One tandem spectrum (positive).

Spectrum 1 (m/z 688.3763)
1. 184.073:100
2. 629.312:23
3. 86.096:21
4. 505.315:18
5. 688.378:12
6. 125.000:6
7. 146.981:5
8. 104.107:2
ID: Ion formula probably C32H60NNaO11P+. Another ion of the same compound would help confirm this. (p = 0.80). Observed at 305 s.
Fragment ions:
- 688.378 C32H60NNaO11P+ (precursor)
- 146.981 C2H5NaO4P+
- 86.096 C5H12N+

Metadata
Sample origin: Tunicata
MS platform: 6545 Q-TOF LC/MS
Preparation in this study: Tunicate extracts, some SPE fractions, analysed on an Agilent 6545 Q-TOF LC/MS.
Material: tunicate
Method: Agilent 6545 Q-TOF LC/MS
Dataset: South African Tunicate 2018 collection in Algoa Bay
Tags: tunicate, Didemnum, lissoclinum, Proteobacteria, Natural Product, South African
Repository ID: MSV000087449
